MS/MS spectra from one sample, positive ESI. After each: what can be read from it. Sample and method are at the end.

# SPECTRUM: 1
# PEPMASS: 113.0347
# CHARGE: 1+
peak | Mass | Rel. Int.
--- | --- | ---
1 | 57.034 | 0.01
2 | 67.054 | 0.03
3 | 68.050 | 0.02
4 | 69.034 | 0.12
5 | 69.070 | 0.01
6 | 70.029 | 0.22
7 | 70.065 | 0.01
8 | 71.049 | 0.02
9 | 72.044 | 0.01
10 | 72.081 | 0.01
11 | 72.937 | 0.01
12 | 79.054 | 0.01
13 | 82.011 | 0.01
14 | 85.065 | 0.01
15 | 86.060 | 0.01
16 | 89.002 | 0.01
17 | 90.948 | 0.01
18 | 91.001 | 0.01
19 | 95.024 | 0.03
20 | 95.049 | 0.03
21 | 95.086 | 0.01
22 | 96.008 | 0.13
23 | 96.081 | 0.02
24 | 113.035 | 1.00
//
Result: [M+H]+ of C4H4N2O2, probably Uracil, O=c1cc[nH]c(=O)[nH]1. Class: Diazines. (p = 0.78). Elutes at 17 s.
Peak assignments: 70.029: C3H4NO+ | 95.024: C4H3N2O+ | 96.008: C4H2NO2+ | 113.035: C4H5N2O2+ (precursor)
Ranked candidates for C4H4N2O2 [M+H]+: Uracil, O=c1cc[nH]c(=O)[nH]1, p=0.78 | not listed, p=0.22

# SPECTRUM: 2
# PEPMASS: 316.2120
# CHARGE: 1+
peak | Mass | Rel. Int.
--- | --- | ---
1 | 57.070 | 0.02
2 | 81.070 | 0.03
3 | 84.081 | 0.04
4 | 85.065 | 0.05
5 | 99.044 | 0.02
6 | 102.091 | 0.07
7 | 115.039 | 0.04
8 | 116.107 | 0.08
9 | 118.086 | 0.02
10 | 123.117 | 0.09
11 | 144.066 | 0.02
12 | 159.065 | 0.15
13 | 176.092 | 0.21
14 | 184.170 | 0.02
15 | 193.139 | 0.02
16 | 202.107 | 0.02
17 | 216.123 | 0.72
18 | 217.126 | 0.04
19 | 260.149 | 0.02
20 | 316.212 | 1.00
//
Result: [M+H]+ of C16H29NO5; best candidate, uncertain: COC(=O)CCC(=O)OCCN1C(C)(C)CC(O)CC1(C)C. (p = 0.64). Elutes at 16 s.
Peak assignments: 84.081: C5H10N+ | 85.065: C5H9O+ | 102.091: C5H12NO+ | 115.039: C5H7O3+ | 116.107: C6H14NO+ | 123.117: C9H15+ | 159.065: C7H11O4+ | 176.092: C7H14NO4+ | 216.123: C10H18NO4+ | 316.212: C16H30NO5+ (precursor)
Ranked candidates for C16H29NO5 [M+H]+: COC(=O)CCC(=O)OCCN1C(C)(C)CC(O)CC1(C)C, p=0.64 | C=C(CC(=O)OC)OOCCN1C(C)(C)CC(O)CC1(C)C, p=0.06 | COC(=O)CCC(=O)OCCN1C(C)(C)CCC(O)C1(C)C, p=0.03 | not listed, p=0.27

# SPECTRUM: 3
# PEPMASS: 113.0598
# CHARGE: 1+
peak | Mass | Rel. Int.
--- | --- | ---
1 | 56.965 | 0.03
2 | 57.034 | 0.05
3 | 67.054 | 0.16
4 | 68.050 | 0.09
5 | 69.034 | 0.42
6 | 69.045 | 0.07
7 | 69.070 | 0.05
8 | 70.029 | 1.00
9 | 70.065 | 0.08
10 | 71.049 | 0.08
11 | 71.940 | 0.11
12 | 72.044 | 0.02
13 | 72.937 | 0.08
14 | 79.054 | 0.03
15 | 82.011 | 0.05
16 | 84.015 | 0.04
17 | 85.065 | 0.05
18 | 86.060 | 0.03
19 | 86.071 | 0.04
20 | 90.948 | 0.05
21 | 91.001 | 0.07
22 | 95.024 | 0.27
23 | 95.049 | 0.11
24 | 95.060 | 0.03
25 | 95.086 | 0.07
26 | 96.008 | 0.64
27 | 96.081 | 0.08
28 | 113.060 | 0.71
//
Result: Ion formula probably C6H9O2+. Elutes at 15 s.

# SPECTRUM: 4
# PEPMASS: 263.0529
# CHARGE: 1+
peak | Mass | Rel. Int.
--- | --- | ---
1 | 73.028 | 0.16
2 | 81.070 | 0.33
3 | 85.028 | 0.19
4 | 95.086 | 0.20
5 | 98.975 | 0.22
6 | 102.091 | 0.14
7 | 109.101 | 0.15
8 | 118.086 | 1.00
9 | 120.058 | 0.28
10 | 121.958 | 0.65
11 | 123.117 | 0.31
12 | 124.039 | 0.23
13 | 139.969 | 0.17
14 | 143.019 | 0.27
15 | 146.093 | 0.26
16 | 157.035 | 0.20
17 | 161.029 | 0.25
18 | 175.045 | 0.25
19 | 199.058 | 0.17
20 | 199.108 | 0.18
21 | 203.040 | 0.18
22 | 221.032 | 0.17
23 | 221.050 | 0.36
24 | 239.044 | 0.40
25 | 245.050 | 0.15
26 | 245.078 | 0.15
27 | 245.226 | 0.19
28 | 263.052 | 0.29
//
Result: By mass alone: 146.093 C5H12N3O2+, 124.039 C6H6NO2+, 118.086 C5H12NO2+, 102.091 C5H12NO+, 95.086 C7H11+, 85.028 C4H5O2+, 81.070 C6H9+, 73.028 C3H5O2+. No formula scored well. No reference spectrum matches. Elutes at 16 s.

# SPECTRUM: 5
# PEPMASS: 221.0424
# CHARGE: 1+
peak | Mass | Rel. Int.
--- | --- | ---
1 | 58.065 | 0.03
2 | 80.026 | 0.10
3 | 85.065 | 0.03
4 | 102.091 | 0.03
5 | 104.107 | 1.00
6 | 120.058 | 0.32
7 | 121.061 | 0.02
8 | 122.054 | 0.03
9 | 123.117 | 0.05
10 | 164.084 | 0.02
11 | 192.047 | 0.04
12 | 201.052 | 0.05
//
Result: Ion formula probably C6H14KO6+. Another ion of the same compound would help confirm this. Much of the strong signal is not assigned to this ion. Elutes at 15 s.

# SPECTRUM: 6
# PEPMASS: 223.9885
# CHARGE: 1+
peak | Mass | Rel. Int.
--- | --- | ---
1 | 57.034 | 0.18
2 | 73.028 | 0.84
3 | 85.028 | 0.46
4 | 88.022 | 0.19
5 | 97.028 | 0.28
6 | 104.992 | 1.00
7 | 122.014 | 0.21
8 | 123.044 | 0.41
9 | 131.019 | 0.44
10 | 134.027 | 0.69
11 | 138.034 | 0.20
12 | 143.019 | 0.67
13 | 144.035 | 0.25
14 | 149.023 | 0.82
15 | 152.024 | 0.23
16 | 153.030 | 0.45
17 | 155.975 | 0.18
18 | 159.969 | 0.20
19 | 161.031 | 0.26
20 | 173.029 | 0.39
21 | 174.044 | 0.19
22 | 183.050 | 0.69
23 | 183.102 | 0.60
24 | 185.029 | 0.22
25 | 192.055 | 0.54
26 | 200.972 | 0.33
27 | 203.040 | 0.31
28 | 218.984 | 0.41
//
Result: Probably not a sample metabolite as such: iron adduct ion, FeC7H8N2O3+. A better scan would help confirm this. (p = 0.91). Elutes at 14 s.

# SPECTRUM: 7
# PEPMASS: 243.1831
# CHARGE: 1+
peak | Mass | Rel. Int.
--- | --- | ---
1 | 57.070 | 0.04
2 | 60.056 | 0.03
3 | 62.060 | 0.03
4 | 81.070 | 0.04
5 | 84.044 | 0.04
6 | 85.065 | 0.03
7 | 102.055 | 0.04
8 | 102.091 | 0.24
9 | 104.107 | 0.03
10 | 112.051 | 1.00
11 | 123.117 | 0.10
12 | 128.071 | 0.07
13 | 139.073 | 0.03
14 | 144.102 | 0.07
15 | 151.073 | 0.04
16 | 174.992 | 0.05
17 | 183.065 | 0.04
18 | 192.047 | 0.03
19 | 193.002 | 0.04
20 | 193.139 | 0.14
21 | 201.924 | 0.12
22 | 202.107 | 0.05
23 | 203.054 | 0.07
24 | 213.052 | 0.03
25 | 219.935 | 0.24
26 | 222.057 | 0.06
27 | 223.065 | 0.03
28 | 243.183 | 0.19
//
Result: By mass alone: 144.102 C7H14NO2+, 128.071 C6H10NO2+, 123.117 C9H15+, 112.051 C4H6N3O+, 102.091 C5H12NO+. No formula scored well. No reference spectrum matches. Elutes at 18 s.

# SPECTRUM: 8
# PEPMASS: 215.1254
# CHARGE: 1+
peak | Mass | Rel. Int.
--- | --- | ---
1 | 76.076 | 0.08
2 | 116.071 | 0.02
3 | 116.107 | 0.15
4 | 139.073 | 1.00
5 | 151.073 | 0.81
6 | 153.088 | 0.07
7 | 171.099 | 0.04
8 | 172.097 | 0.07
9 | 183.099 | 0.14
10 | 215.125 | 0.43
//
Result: [M+H]+ of C7H14N6O2; best candidate, uncertain: 2-N,4-N-bis(methoxymethyl)-1,3,5-triazine-2,4,6-triamine, COCNc1nc(N)nc(NCOC)n1. Class: Triazines. (p = 0.67). Elutes at 15 s.
Peak assignments: 76.076: C3H10NO+ | 183.099: C6H11N6O+ | 215.125: C7H15N6O2+ (precursor)
Ranked candidates for C7H14N6O2 [M+H]+: 2-N,4-N-bis(methoxymethyl)-1,3,5-triazine-2,4,6-triamine, COCNc1nc(N)nc(NCOC)n1, p=0.67 | 2-N,2-N-bis(methoxymethyl)-1,3,5-triazine-2,4,6-triamine, COCN(COC)c1nc(N)nc(N)n1, p=0.10 | not listed, p=0.23

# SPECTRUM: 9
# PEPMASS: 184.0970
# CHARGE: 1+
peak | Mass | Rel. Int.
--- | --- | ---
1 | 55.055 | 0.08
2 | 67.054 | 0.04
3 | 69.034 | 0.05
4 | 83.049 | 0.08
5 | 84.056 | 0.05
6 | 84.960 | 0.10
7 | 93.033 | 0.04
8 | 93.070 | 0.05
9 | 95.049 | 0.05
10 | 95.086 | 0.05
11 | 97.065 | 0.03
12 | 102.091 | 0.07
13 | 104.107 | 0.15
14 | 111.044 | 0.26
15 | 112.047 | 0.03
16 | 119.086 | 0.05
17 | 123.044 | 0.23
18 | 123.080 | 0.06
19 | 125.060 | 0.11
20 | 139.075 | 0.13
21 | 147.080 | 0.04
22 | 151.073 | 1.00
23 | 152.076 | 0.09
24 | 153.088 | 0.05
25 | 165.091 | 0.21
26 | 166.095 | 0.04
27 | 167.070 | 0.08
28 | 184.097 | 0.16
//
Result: The ion is C9H14NO3+. Elutes at 14 s.

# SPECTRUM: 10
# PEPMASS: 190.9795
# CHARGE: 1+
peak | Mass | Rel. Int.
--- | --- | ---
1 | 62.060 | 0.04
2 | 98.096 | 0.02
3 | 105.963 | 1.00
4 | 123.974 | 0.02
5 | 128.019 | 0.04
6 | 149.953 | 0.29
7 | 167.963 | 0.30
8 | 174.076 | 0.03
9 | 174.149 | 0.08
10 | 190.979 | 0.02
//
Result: Likely inorganic or metal-containing ion. (p = 0.80). Elutes at 17 s.

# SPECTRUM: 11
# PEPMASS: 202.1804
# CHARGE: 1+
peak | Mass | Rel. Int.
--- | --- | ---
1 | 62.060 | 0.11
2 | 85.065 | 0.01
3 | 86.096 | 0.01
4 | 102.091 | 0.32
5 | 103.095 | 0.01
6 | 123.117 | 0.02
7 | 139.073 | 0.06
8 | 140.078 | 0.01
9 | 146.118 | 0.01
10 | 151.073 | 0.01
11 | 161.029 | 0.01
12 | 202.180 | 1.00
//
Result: [M+H]+ of C11H23NO2, probably 4-Hydroxy-1-(2-hydroxyethyl)-2,2,6,6-tetramethylpiperidine, CC1(C)CC(O)CC(C)(C)N1CCO. (p = 0.77). Elutes at 16 s.
Peak assignments: 62.060: C2H8NO+ | 85.065: C5H9O+ | 102.091: C5H12NO+ | 123.117: C9H15+ | 146.118: C7H16NO2+ | 202.180: C11H24NO2+ (precursor)
Ranked candidates for C11H23NO2 [M+H]+: 4-Hydroxy-1-(2-hydroxyethyl)-2,2,6,6-tetramethylpiperidine, CC1(C)CC(O)CC(C)(C)N1CCO, p=0.77 | 1-(2-hydroxyethyl)-2,2,5,6-tetramethylpiperidin-4-ol, CC1C(O)CC(C)(C)N(CCO)C1C, p=0.04 | 1-(2-hydroxyethyl)-2,2,5,5-tetramethylpiperidin-4-ol, CC1(C)CN(CCO)C(C)(C)CC1O, p=0.04 | not listed, p=0.15

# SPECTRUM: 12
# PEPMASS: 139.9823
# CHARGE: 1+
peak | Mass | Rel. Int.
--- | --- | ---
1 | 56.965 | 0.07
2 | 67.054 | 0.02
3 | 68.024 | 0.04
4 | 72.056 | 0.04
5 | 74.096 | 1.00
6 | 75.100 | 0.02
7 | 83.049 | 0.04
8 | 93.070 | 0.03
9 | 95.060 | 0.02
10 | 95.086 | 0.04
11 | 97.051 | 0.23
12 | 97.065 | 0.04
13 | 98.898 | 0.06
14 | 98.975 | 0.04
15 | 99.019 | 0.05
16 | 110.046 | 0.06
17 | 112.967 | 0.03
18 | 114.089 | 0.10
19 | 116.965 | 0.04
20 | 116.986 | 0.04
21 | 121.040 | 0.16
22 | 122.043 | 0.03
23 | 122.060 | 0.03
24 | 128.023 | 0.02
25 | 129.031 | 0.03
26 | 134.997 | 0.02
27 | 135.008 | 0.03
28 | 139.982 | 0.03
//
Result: Likely inorganic or metal-containing ion. A better scan would help confirm this. (p = 0.78). Elutes at 14 s.

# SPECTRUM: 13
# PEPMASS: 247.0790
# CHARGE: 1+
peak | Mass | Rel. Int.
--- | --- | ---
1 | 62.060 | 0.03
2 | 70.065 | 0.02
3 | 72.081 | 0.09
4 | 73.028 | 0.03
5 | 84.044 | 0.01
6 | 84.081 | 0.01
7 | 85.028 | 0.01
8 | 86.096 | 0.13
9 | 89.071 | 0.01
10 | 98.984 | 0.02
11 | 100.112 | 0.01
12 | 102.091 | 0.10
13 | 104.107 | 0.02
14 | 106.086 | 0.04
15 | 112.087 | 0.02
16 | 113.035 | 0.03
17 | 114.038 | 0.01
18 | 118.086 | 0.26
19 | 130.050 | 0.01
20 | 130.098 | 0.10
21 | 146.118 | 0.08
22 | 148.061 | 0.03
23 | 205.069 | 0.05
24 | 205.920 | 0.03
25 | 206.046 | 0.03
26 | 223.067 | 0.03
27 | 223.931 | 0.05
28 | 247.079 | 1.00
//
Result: Precursor loses C2H2O to 205.069. By mass alone: 130.050 C5H8NO3+, 113.035 C4H5N2O2+, 112.087 C5H10N3+, 85.028 C4H5O2+, 84.044 C4H6NO+, 73.028 C3H5O2+, 72.081 C4H10N+, 70.065 C4H8N+, 62.060 C2H8NO+. No formula scored well. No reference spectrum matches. Elutes at 17 s.

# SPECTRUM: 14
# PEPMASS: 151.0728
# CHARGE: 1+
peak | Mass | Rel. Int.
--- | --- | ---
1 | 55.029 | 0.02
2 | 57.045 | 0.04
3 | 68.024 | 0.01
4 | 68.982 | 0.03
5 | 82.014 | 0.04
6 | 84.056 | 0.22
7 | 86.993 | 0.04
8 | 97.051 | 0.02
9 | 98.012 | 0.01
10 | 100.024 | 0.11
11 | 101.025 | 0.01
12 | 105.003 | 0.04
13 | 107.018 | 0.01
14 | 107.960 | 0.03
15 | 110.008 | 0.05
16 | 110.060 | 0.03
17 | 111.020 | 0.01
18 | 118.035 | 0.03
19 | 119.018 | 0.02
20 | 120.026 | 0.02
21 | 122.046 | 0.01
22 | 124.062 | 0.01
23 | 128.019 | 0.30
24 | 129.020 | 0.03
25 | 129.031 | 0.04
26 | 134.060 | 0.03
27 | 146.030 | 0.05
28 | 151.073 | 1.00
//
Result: By mass alone: 110.060 C6H8NO+, 97.051 C3H5N4+, 84.056 C3H6N3+, 57.045 C2H5N2+. No formula scored well. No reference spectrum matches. Elutes at 16 s.

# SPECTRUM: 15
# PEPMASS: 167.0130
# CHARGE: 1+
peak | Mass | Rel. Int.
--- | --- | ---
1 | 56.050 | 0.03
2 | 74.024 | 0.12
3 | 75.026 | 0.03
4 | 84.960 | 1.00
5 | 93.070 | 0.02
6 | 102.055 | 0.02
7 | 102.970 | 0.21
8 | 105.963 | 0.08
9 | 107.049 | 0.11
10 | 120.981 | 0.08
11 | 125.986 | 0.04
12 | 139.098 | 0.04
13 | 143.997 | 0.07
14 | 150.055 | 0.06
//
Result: Probably not a sample metabolite as such: calcium adduct ion, CaC5H7N2O2+. A better scan would help confirm this. (p = 0.84). Elutes at 15 s.

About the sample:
Organism: Alternaria
Mass spectrometer: Q Exactive
This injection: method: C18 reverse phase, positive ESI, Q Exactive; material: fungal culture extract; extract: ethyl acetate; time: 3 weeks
Study: Chemical and Genetic Fungal Diversity
